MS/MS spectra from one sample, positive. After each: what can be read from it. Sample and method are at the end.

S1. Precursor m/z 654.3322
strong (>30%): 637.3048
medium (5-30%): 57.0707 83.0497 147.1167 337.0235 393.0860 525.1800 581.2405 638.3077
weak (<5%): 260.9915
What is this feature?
Tentative composition C33H54NO8P2+. Retention 323 s.

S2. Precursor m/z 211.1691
strong (>30%): 67.0549 [C5H7+] 81.0705 [C6H9+] 83.0862 [C6H11+] 95.0860 [C7H11+] 108.9268 109.1015 [C8H13+] 175.1480 [C13H19+]
medium (5-30%): 69.0705 [C5H9+] 97.1016 [C7H13+] 119.0858
What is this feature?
Likely the lipid FA 13:1;O (C13H24O3, [M+H-H2O]+). (p = 0.72). Retention 325 s.

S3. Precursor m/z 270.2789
strong (>30%): 270.2789 [C17H36NO+ (precursor)]
medium (5-30%): 57.0707 [C4H9+] 71.0863 [C5H11+] 76.0764 [C3H10NO+] 83.0861 [C6H11+] 95.0860 [C7H11+] 109.1016 [C8H13+] 175.1480 193.1584 228.1956
What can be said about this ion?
Composition C17H36NO+; not identified further. This scan alone may not settle the call. (p = 0.96). Retention 326 s.

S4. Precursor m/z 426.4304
strong (>30%): 58.0660 [C3H8N+] 296.3312 [C20H42N+] 426.4269 [C27H56NO2+ (precursor)]
medium (5-30%): 84.0814 [C5H10N+] 85.0847 100.0398 118.0504 132.0657 297.3340 408.2689
What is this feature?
Tentative composition C27H56NO2+. (p = 0.54). Retention 326 s.

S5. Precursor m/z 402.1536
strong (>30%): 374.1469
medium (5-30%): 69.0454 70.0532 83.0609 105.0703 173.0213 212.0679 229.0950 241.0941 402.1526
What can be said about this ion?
By mass alone: 105.0703 C8H9+, 83.0609 C4H7N2+, 69.0454 C3H5N2+. Candidate ion formulas, none certain: C15H22ClN9NaO+ (score 0.33, explains 93%). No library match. Retention 326 s.

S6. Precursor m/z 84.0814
strong (>30%): 53.0031 55.0551 [C4H7+] 84.0812 [C5H10N+ (precursor)]
medium (5-30%): 53.9982 56.0583 67.9902
What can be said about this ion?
Tentative composition C5H10N+. (p = 0.85). Retention 326 s.

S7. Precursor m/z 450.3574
strong (>30%): 60.0816
medium (5-30%): 59.0612 124.0872 149.0233 [C8H5O3+]
weak (<5%): 71.0862 [C5H11+] 89.0602 92.0196 95.0860
What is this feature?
Tentative composition C27H48NO4+. This scan alone may not settle the call. (p = 0.73). Retention 327 s.

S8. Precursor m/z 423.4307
strong (>30%): 58.0659 [C3H8N+] 84.0813 [C5H10N+] 123.1169 [C9H15+] 423.4305 [C27H55N2O+ (precursor)]
medium (5-30%): 81.0705 [C6H9+] 284.2943 350.3411 406.4043
weak (<5%): 95.0860 140.1434
Best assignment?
Likely N-(2,2,6,6-tetramethylpiperidin-4-yl)octadecanamide, CCCCCCCCCCCCCCCCCC(=O)NC1CC(C)(C)NC(C)(C)C1 or a close isomer (C27H54N2O, [M+H]+). Likely class: Fatty Acyls. (p = 0.78). Retention 327 s.
Possible structures for C27H54N2O [M+H]+ (probability): 0.78 N-(2,2,6,6-tetramethylpiperidin-4-yl)octadecanamide, CCCCCCCCCCCCCCCCCC(=O)NC1CC(C)(C)NC(C)(C)C1; 0.22 something else

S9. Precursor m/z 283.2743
strong (>30%): 240.2683 [C16H34N+]
medium (5-30%): 57.0707 [C4H9+] 69.0706 [C5H9+] 71.0863 [C5H11+] 83.0861 [C6H11+] 97.1015 [C7H13+] 241.2716 283.2782 [C17H35N2O+ (precursor)]
weak (<5%): 55.0551 [C4H7+] 111.1171
Best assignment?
Likely formula C17H34N2O ([M+H]+, ion C17H35N2O+). (p = 0.82). Retention 327 s.
Possible structures for C17H34N2O [M+H]+ (probability): 0.44 [(Z)-hexadec-7-enyl]urea, CCCCCCCCC=CCCCCCCNC(N)=O; 0.56 something else

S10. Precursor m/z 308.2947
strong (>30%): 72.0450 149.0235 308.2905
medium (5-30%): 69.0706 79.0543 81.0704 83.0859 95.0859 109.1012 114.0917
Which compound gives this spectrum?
By mass alone: 114.0917 C6H12NO+, 109.1012 C8H13+, 95.0859 C7H11+, 83.0859 C6H11+, 81.0704 C6H9+, 79.0543 C6H7+, 72.0450 C3H6NO+. No formula scored well. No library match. Retention 327 s.

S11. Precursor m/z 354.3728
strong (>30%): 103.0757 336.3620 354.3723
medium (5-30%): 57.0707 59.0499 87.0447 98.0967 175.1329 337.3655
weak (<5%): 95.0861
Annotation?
Tentative composition C23H48NO+. Retention 328 s.

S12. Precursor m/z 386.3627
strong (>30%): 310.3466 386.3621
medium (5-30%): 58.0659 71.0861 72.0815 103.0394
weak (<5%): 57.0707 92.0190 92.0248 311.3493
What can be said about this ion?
Likely formula C23H47NO3 ([M+H]+, ion C23H48NO3+). Retention 330 s.

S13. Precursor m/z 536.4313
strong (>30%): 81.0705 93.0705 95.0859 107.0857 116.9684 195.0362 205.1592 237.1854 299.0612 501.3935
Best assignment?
By mass alone: 107.0857 C8H11+, 95.0859 C7H11+, 93.0705 C7H9+, 81.0705 C6H9+. No formula scored well. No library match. Retention 330 s.

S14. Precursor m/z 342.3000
strong (>30%): 267.2678 310.2742 [C19H36NO2+]
medium (5-30%): 57.0707 [C4H9+] 67.0550 [C5H7+] 71.0499 [C4H7O+] 71.0862 [C5H11+] 81.0705 [C6H9+] 95.0860 [C7H11+] 104.0710 [C4H10NO2+] 342.2997 [C20H40NO3+ (precursor)]
Which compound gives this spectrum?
Composition C20H40NO3+; not identified further. (p = 1.00). Retention 330 s.

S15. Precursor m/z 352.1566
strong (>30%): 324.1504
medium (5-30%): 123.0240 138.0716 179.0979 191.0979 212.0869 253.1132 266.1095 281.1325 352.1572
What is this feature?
No formula scored well. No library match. Retention 332 s.

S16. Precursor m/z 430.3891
strong (>30%): 116.9682 174.1485 [C9H20NO2+] 195.0359 237.0828 297.2782 430.3884 [C25H52NO4+ (precursor)]
medium (5-30%): 98.0968 [C6H12N+] 114.0917 [C6H12NO+] 116.1069 [C6H14NO+] 156.1382 [C9H18NO+]
Annotation?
Likely formula C25H51NO4 ([M+H]+, ion C25H52NO4+). (p = 0.81). Retention 332 s.
Possible structures for C25H51NO4 [M+H]+ (probability): 0.17 CCCCCCCCCCCCCCCC(=O)OC(C)CN(CC(C)O)CC(C)O (in silico); 0.83 something else

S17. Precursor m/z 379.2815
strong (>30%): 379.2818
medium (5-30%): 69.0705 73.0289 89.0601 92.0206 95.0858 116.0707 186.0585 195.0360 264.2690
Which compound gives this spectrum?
Composition C21H40NaO4+; not identified further. Another ion of the same compound would help confirm this. Retention 333 s.

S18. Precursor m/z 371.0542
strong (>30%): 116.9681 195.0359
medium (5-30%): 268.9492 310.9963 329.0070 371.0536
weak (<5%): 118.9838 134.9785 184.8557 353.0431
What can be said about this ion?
Reads as metal adduct ion. (p = 0.78). Retention 334 s.

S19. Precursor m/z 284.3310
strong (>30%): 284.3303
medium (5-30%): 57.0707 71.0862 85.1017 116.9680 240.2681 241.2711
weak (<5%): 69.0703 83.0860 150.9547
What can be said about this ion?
By mass alone: 85.1017 C6H13+, 83.0860 C6H11+, 71.0862 C5H11+, 69.0703 C5H9+. No formula scored well. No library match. Retention 335 s.

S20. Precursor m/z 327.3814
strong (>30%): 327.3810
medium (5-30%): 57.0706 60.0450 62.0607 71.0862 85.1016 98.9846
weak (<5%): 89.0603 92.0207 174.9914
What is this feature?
By mass alone: 89.0603 C4H9O2+, 85.1016 C6H13+, 71.0862 C5H11+, 62.0607 C2H8NO+, 60.0450 C2H6NO+. No formula scored well. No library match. Retention 335 s.

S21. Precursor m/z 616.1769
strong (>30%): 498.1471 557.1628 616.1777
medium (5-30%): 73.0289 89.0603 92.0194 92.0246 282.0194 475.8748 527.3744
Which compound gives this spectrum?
By mass alone: 92.0246 C4H2N3+, 89.0603 C4H9O2+, 73.0289 C3H5O2+. No formula scored well. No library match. Retention 337 s.

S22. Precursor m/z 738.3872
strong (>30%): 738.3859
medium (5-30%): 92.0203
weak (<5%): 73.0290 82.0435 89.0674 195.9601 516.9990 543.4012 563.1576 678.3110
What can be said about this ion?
Tentative composition C42H57KN3O6+. Another ion of the same compound would help confirm this. Retention 338 s.

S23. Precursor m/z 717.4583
strong (>30%): 191.1429 [C13H19O+ (piece *Cc1c(C)cc(C(C)(C)C)c(O)c1C)]
medium (5-30%): 135.0804 [C9H11O+] 149.0960 [C10H13O+] 163.1479 [C12H19+] 195.0360
weak (<5%): 116.9682 121.1013 136.0889 192.1461
Annotation?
Likely Antioxidant TH-1790, Cc1cc(C(C)(C)C)c(O)c(C)c1Cn1c(=O)n(Cc2c(C)cc(C(C)(C)C)c(O)c2C)c(=O)n(Cc2c(C)cc(C(C)(C)C)c(O)c2C)c1=O (C42H57N3O6, [M+NH4]+). (p = 0.81). Retention 341 s.
Possible structures for C42H57N3O6 [M+NH4]+ (probability): 0.81 Antioxidant TH-1790, Cc1cc(C(C)(C)C)c(O)c(C)c1Cn1c(=O)n(Cc2c(C)cc(C(C)(C)C)c(O)c2C)c(=O)n(Cc2c(C)cc(C(C)(C)C)c(O)c2C)c1=O; 0.19 something else

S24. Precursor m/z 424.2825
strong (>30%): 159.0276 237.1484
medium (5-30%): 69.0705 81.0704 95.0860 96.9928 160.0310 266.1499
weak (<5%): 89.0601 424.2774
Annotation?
By mass alone: 95.0860 C7H11+, 81.0704 C6H9+, 69.0705 C5H9+. No formula scored well. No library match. Retention 341 s.

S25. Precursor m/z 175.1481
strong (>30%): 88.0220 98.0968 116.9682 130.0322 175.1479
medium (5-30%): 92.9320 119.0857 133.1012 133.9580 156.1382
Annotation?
Tentative composition C13H19+. May be an in-source fragment. Some main peaks are unassigned, so the spectrum may be mixed. Retention 341 s.

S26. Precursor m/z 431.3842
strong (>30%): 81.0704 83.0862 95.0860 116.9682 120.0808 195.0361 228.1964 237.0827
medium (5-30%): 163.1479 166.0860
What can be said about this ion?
By mass alone: 120.0808 C8H10N+, 95.0860 C7H11+, 83.0862 C6H11+, 81.0704 C6H9+. Often a marker: 120.0808 (phenylalanine immonium); isomers are possible. No formula scored well. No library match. Retention 342 s.

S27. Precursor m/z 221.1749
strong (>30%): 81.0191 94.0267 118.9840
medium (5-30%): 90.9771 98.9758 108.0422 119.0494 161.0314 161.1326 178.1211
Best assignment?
No formula scored well. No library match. Retention 342 s.

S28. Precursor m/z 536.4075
strong (>30%): 104.1073 [C5H14NO+] 536.4072 [C28H59NO6P+ (precursor)]
medium (5-30%): 60.0816 [C3H10N+] 86.0970 [C5H12N+] 124.9999 [C2H6O4P+] 184.0733 [C5H15NO4P+]
weak (<5%): 59.0612 81.0705 [C6H9+] 95.0860 501.3920
Which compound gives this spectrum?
Likely the lipid LPC O-20:1 (C28H58NO6P, [M+H]+). (p = 0.85). Retention 343 s.

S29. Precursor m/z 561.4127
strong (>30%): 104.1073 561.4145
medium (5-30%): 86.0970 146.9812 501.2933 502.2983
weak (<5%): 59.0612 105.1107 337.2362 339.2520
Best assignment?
By mass alone: 104.1073 C5H14NO+, 86.0970 C5H12N+. Often a marker: 104.1073 (choline), 86.0970 (leucine or isoleucine immonium); isomers are possible. No formula scored well. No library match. Retention 343 s.

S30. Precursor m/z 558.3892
strong (>30%): 104.1074 [C5H14NO+] 499.3160 [C25H49NaO6P+] 558.3881 [C28H58NNaO6P+ (precursor)]
medium (5-30%): 59.0612 60.0814 [C3H10N+] 86.0970 [C5H12N+] 146.9818 [C2H5NaO4P+] 500.3252
weak (<5%): 62.0436 81.0704 [C6H9+]
What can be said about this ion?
Likely formula C28H58NO6P ([M+Na]+, ion C28H58NNaO6P+). (p = 0.97). Retention 343 s.

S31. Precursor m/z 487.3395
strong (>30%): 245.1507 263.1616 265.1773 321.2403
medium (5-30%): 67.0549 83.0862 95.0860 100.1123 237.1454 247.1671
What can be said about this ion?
By mass alone: 100.1123 C6H14N+, 95.0860 C7H11+, 83.0862 C6H11+, 67.0549 C5H7+. No formula scored well. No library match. Retention 344 s.

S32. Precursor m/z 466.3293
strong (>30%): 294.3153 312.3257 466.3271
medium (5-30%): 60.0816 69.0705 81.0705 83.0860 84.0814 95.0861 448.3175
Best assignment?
By mass alone: 95.0861 C7H11+, 84.0814 C5H10N+, 83.0860 C6H11+, 81.0705 C6H9+, 69.0705 C5H9+. Often a marker: 84.0814 (lysine or pipecolate immonium); isomers are possible. No formula scored well. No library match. Retention 345 s.

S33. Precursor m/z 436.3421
strong (>30%): 149.0233 [C8H5O3+]
medium (5-30%): 57.0707 [C4H9+] 58.0659 71.0863 [C5H11+] 81.0704 [C6H9+] 92.0194 95.0862 [C7H11+] 167.0339 [C8H7O4+] 376.2599
weak (<5%): 89.0602
Identity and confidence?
Likely formula C26H42O4 ([M+NH4]+, ion C26H46NO4+). This scan alone may not settle the call. (p = 0.77). Retention 345 s.

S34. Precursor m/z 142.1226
strong (>30%): 58.0659 [C3H8N+] 84.0813 [C5H10N+] 142.1225 [C8H16NO+ (precursor)]
medium (5-30%): 71.0611 72.0450 [C3H6NO+]
weak (<5%): 83.0861 85.0846
Which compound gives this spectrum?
Likely formula C8H15NO ([M+H]+, ion C8H16NO+). (p = 0.72). Retention 347 s.

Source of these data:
Species: Homo sapiens
MS platform: Q-Exactive MS
Study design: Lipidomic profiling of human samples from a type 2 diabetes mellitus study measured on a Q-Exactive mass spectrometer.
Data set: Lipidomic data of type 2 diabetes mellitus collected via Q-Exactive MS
